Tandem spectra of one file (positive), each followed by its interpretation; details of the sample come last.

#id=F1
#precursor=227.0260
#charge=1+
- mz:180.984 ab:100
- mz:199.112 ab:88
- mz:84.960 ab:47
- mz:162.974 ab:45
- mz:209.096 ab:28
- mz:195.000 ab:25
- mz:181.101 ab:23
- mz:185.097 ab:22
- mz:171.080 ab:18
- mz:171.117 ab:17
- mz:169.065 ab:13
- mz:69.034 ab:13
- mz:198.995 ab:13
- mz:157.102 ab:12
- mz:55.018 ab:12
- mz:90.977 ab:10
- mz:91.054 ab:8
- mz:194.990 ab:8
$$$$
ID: Likely inorganic or metal-containing ion. A better scan would help confirm this. Confidence 0.78. RT 1520 s.

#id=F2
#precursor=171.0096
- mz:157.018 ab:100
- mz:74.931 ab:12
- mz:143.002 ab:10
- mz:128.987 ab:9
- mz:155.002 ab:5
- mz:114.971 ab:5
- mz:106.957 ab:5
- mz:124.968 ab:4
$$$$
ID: Likely calcium adduct ion: CaC3H12O3Cl+. A better scan would help confirm this. Confidence 0.69. RT 1519 s.

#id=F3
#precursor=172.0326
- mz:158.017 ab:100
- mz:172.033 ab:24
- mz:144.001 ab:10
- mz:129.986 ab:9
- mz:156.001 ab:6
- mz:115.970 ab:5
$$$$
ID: Likely metal adduct ion. Confidence 0.56. RT 1520 s.

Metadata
Mass spectrometer: Q Exactive HF
Preparation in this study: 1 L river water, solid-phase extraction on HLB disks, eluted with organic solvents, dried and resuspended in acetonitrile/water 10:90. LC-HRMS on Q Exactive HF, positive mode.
Setting: river, Luxembourg monitoring
Material: river surface water
Method: LC-HRMS Q Exactive HF, positive mode
Extract: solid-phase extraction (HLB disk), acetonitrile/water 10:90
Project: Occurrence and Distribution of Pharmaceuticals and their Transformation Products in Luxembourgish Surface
